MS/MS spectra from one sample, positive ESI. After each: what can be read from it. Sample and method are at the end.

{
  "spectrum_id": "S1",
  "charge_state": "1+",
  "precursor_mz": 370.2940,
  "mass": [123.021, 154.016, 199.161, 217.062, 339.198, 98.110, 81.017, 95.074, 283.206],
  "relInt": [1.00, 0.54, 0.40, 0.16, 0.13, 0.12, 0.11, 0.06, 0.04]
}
Tentative composition C21H40NO4+. A better scan would help confirm this. Some main peaks are unassigned, so the spectrum may be mixed. RT 135 s.

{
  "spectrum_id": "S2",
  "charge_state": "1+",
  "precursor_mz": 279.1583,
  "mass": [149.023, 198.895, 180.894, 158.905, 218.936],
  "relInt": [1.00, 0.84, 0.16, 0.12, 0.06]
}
Ion C16H23O4+, likely [M+H]+ of C16H22O4; structure open. RT 131 s.

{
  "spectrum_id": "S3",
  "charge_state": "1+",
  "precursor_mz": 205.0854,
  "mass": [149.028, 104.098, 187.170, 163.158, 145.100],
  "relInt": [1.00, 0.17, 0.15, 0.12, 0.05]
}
Tentative composition C12H13O3+. A better scan would help confirm this. Some main peaks are unassigned, so the spectrum may be mixed. RT 289 s.

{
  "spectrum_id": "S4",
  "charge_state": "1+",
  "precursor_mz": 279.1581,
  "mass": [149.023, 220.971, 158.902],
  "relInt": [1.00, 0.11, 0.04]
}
Ion C16H23O4+, likely [M+H]+ of C16H22O4; structure open. Class: Benzene and substituted derivatives. Confidence 0.96. RT 262 s.
Possible structures for C16H22O4 [M+H]+ (probability): Dibutyl phthalate, CCCCOC(=O)c1ccccc1C(=O)OCCCC: 0.30; Diisobutyl phthalate, CC(C)COC(=O)c1ccccc1C(=O)OCC(C)C: 0.11; MEHP, CCCCC(CC)COC(=O)c1ccccc1C(=O)O: 0.08; Octyl hydrogen phthalate, CCCCCCCCOC(=O)c1ccccc1C(=O)O: 0.05; something else: 0.46
Peak assignments: 149.023 C8H5O3+

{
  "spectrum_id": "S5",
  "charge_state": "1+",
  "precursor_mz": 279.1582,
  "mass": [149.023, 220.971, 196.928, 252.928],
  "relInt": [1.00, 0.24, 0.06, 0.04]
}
Ion C16H23O4+, likely [M+H]+ of C16H22O4; structure open. Class: Benzene and substituted derivatives. Confidence 0.96. RT 83 s.
Possible structures for C16H22O4 [M+H]+ (probability): Dibutyl phthalate, CCCCOC(=O)c1ccccc1C(=O)OCCCC: 0.30; Diisobutyl phthalate, CC(C)COC(=O)c1ccccc1C(=O)OCC(C)C: 0.11; MEHP, CCCCC(CC)COC(=O)c1ccccc1C(=O)O: 0.08; Octyl hydrogen phthalate, CCCCCCCCOC(=O)c1ccccc1C(=O)O: 0.05; something else: 0.46
Peak assignments: 149.023 C8H5O3+

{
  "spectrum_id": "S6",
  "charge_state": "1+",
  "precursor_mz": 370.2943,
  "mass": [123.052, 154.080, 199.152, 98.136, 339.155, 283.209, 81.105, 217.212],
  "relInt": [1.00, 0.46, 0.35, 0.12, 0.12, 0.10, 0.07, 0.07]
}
Tentative composition C21H40NO4+. RT 157 s.

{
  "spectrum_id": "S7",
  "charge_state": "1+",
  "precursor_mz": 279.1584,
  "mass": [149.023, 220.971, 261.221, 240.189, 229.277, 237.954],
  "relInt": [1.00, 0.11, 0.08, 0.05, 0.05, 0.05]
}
Ion C16H23O4+, likely [M+H]+ of C16H22O4; structure open. A better scan would help confirm this. Confidence 0.86. RT 164 s.
Possible structures for C16H22O4 [M+H]+ (probability): Dibutyl phthalate, CCCCOC(=O)c1ccccc1C(=O)OCCCC: 0.30; Diisobutyl phthalate, CC(C)COC(=O)c1ccccc1C(=O)OCC(C)C: 0.07; MEHP, CCCCC(CC)COC(=O)c1ccccc1C(=O)O: 0.04; Octyl hydrogen phthalate, CCCCCCCCOC(=O)c1ccccc1C(=O)O: 0.04; something else: 0.55
Peak assignments: 149.023 C8H5O3+

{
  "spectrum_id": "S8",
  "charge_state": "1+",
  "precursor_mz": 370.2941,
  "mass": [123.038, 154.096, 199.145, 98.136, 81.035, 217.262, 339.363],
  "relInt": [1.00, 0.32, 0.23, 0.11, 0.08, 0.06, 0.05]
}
Tentative composition C21H40NO4+. A better scan would help confirm this. Some main peaks are unassigned, so the spectrum may be mixed. RT 219 s.

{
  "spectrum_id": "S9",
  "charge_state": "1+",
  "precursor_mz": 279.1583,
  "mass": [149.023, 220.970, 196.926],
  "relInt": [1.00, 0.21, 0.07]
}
Ion C16H23O4+, likely [M+H]+ of C16H22O4; structure open. Confidence 0.94. RT 238 s.
Possible structures for C16H22O4 [M+H]+ (probability): Dibutyl phthalate, CCCCOC(=O)c1ccccc1C(=O)OCCCC: 0.30; Diisobutyl phthalate, CC(C)COC(=O)c1ccccc1C(=O)OCC(C)C: 0.11; MEHP, CCCCC(CC)COC(=O)c1ccccc1C(=O)O: 0.08; Octyl hydrogen phthalate, CCCCCCCCOC(=O)c1ccccc1C(=O)O: 0.05; something else: 0.46
Peak assignments: 149.023 C8H5O3+

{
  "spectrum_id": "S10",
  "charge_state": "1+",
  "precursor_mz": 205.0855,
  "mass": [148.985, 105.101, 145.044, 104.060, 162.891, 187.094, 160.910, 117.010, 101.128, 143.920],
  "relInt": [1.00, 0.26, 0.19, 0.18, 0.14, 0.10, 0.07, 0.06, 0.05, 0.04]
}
Tentative composition C12H13O3+. A better scan would help confirm this. Some main peaks are unassigned, so the spectrum may be mixed. RT 204 s.

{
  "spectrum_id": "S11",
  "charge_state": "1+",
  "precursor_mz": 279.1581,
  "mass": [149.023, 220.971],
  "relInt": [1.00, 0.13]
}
Ion C16H23O4+, likely [M+H]+ of C16H22O4; structure open. Confidence 0.96. RT 152 s.
Possible structures for C16H22O4 [M+H]+ (probability): Dibutyl phthalate, CCCCOC(=O)c1ccccc1C(=O)OCCCC: 0.30; Diisobutyl phthalate, CC(C)COC(=O)c1ccccc1C(=O)OCC(C)C: 0.11; MEHP, CCCCC(CC)COC(=O)c1ccccc1C(=O)O: 0.08; Octyl hydrogen phthalate, CCCCCCCCOC(=O)c1ccccc1C(=O)O: 0.05; something else: 0.46
Peak assignments: 149.023 C8H5O3+

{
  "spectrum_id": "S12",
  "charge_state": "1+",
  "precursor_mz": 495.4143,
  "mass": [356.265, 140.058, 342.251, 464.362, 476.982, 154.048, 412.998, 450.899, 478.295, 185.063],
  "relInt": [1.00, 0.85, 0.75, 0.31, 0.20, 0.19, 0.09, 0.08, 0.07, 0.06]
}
Tentative formulas, best first: C29H55N2O4+ (score 0.24, explains 48%). RT 223 s.

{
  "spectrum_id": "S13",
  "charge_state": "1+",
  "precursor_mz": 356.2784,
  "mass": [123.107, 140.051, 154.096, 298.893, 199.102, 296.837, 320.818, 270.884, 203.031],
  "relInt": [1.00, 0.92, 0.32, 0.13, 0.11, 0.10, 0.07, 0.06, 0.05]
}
Tentative composition C20H38NO4+. A better scan would help confirm this. RT 246 s.

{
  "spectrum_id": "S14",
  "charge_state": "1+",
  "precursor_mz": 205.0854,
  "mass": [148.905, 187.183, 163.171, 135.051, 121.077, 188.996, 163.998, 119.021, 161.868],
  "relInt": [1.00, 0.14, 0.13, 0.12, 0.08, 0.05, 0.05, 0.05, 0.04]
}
Tentative composition C12H13O3+. A better scan would help confirm this. Some main peaks are unassigned, so the spectrum may be mixed. RT 254 s.

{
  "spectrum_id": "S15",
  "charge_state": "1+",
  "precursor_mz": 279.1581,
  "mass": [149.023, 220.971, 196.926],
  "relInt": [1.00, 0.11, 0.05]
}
Ion C16H23O4+, likely [M+H]+ of C16H22O4; structure open. Confidence 0.96. RT 274 s.
Possible structures for C16H22O4 [M+H]+ (probability): Dibutyl phthalate, CCCCOC(=O)c1ccccc1C(=O)OCCCC: 0.30; Diisobutyl phthalate, CC(C)COC(=O)c1ccccc1C(=O)OCC(C)C: 0.11; MEHP, CCCCC(CC)COC(=O)c1ccccc1C(=O)O: 0.08; Octyl hydrogen phthalate, CCCCCCCCOC(=O)c1ccccc1C(=O)O: 0.05; something else: 0.46
Peak assignments: 149.023 C8H5O3+

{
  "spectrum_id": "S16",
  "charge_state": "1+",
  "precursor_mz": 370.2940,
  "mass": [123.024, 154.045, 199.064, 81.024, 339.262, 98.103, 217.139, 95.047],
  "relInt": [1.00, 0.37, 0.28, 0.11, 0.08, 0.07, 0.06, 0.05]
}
Tentative composition C21H40NO4+. A better scan would help confirm this. RT 99 s.

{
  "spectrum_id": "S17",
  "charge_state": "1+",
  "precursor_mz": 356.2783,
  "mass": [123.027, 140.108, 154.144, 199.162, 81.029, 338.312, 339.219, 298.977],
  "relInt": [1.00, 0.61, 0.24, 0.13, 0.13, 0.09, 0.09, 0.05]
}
Tentative composition C20H38NO4+. Some main peaks are unassigned, so the spectrum may be mixed. RT 233 s.

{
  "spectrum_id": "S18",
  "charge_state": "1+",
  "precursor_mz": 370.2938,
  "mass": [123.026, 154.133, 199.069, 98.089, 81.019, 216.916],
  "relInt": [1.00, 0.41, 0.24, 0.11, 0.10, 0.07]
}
Tentative composition C21H40NO4+. A better scan would help confirm this. Some main peaks are unassigned, so the spectrum may be mixed. RT 255 s.

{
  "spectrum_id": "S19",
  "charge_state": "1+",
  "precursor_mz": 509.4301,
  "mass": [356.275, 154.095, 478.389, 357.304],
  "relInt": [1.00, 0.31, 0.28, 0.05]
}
Tentative composition C30H57N2O4+. RT 164 s.

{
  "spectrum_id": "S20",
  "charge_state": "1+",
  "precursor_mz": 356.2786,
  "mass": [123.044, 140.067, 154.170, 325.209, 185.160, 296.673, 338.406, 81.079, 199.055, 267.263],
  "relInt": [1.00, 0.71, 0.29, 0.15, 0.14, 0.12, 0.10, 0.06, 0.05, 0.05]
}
Tentative composition C20H38NO4+. RT 76 s.

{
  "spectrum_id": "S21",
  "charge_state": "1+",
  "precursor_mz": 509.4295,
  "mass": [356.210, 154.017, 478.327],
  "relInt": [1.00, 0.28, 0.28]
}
Tentative composition C30H57N2O4+. A better scan would help confirm this. RT 225 s.

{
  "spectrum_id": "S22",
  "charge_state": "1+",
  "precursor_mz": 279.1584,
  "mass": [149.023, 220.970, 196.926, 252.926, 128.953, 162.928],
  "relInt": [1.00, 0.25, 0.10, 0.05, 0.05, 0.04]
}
Ion C16H23O4+, likely [M+H]+ of C16H22O4; structure open. Confidence 0.95. RT 189 s.
Possible structures for C16H22O4 [M+H]+ (probability): Dibutyl phthalate, CCCCOC(=O)c1ccccc1C(=O)OCCCC: 0.30; Diisobutyl phthalate, CC(C)COC(=O)c1ccccc1C(=O)OCC(C)C: 0.11; MEHP, CCCCC(CC)COC(=O)c1ccccc1C(=O)O: 0.08; Octyl hydrogen phthalate, CCCCCCCCOC(=O)c1ccccc1C(=O)O: 0.05; something else: 0.46
Peak assignments: 149.023 C8H5O3+

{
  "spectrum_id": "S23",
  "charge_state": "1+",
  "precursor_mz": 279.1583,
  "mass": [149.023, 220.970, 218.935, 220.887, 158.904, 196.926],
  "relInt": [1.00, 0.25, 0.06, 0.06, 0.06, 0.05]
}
Ion C16H23O4+, likely [M+H]+ of C16H22O4; structure open. A better scan would help confirm this. Confidence 0.86. RT 107 s.
Possible structures for C16H22O4 [M+H]+ (probability): Dibutyl phthalate, CCCCOC(=O)c1ccccc1C(=O)OCCCC: 0.30; Diisobutyl phthalate, CC(C)COC(=O)c1ccccc1C(=O)OCC(C)C: 0.07; MEHP, CCCCC(CC)COC(=O)c1ccccc1C(=O)O: 0.04; Octyl hydrogen phthalate, CCCCCCCCOC(=O)c1ccccc1C(=O)O: 0.04; something else: 0.55
Peak assignments: 149.023 C8H5O3+

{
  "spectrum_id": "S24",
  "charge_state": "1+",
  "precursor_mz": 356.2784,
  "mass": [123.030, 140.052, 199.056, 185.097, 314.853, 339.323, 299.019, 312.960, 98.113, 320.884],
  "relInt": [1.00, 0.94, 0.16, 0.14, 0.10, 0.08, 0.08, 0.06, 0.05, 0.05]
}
Tentative composition C20H38NO4+. A better scan would help confirm this. Some main peaks are unassigned, so the spectrum may be mixed. RT 257 s.

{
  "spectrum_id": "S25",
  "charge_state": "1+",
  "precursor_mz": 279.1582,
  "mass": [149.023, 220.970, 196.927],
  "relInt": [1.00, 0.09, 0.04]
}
Ion C16H23O4+, likely [M+H]+ of C16H22O4; structure open. Confidence 0.95. RT 285 s.
Possible structures for C16H22O4 [M+H]+ (probability): Dibutyl phthalate, CCCCOC(=O)c1ccccc1C(=O)OCCCC: 0.30; Diisobutyl phthalate, CC(C)COC(=O)c1ccccc1C(=O)OCC(C)C: 0.11; MEHP, CCCCC(CC)COC(=O)c1ccccc1C(=O)O: 0.08; Octyl hydrogen phthalate, CCCCCCCCOC(=O)c1ccccc1C(=O)O: 0.05; something else: 0.46
Peak assignments: 149.023 C8H5O3+

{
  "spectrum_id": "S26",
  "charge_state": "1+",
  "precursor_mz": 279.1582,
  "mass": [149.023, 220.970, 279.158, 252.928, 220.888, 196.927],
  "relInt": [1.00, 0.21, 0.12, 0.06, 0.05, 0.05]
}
Ion C16H23O4+, likely [M+H]+ of C16H22O4; structure open. Confidence 0.94. RT 213 s.
Possible structures for C16H22O4 [M+H]+ (probability): Dibutyl phthalate, CCCCOC(=O)c1ccccc1C(=O)OCCCC: 0.30; Diisobutyl phthalate, CC(C)COC(=O)c1ccccc1C(=O)OCC(C)C: 0.11; MEHP, CCCCC(CC)COC(=O)c1ccccc1C(=O)O: 0.08; Octyl hydrogen phthalate, CCCCCCCCOC(=O)c1ccccc1C(=O)O: 0.05; something else: 0.46
Peak assignments: 279.158 C16H23O4+ precursor; 149.023 C8H5O3+

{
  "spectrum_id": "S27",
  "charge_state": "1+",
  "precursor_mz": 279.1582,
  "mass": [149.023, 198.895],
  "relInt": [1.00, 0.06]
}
Ion C16H23O4+, likely [M+H]+ of C16H22O4; structure open. Confidence 0.85. RT 142 s.
Possible structures for C16H22O4 [M+H]+ (probability): Octyl hydrogen phthalate, CCCCCCCCOC(=O)c1ccccc1C(=O)O: 0.32; Diisobutyl phthalate, CC(C)COC(=O)c1ccccc1C(=O)OCC(C)C: 0.06; Dibutyl phthalate, CCCCOC(=O)c1ccccc1C(=O)OCCCC: 0.06; something else: 0.56
Peak assignments: 149.023 C8H5O3+

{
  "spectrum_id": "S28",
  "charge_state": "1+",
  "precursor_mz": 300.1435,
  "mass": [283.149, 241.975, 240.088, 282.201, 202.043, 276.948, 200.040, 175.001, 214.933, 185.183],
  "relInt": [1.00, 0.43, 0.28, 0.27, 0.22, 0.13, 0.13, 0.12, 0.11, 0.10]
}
Tentative composition C14H22NO6+. A better scan would help confirm this. Some main peaks are unassigned, so the spectrum may be mixed. RT 234 s.

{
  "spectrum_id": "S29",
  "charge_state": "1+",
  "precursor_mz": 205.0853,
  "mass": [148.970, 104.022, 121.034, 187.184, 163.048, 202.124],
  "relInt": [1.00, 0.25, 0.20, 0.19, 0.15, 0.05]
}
Tentative composition C12H13O3+. A better scan would help confirm this. Some main peaks are unassigned, so the spectrum may be mixed. RT 229 s.

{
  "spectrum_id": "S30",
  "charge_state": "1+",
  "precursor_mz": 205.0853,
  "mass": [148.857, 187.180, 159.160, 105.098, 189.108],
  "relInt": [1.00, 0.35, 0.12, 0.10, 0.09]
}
Tentative composition C12H13O3+. A better scan would help confirm this. Some main peaks are unassigned, so the spectrum may be mixed. RT 277 s.

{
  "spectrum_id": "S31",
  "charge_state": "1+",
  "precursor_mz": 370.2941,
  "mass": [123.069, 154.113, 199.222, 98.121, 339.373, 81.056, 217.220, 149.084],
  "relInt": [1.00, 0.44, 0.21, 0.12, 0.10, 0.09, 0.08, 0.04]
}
Tentative composition C21H40NO4+. A better scan would help confirm this. RT 123 s.

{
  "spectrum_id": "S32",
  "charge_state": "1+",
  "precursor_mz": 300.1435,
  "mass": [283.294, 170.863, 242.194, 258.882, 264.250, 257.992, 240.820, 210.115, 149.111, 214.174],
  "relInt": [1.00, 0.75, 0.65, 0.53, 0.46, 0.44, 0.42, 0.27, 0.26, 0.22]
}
Tentative composition C14H22NO6+. A better scan would help confirm this. Some main peaks are unassigned, so the spectrum may be mixed. RT 245 s.

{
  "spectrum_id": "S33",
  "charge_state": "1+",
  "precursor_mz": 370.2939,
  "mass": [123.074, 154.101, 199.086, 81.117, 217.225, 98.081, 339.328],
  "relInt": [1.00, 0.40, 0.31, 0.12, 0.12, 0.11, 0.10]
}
Tentative composition C21H40NO4+. A better scan would help confirm this. Some main peaks are unassigned, so the spectrum may be mixed. RT 279 s.

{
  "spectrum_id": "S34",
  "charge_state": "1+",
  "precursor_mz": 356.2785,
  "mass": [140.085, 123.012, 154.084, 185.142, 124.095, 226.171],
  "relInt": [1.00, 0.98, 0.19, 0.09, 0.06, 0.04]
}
Tentative composition C20H38NO4+. A better scan would help confirm this. Some main peaks are unassigned, so the spectrum may be mixed. RT 100 s.

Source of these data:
Acquired on: LTQ Velos ETD
Study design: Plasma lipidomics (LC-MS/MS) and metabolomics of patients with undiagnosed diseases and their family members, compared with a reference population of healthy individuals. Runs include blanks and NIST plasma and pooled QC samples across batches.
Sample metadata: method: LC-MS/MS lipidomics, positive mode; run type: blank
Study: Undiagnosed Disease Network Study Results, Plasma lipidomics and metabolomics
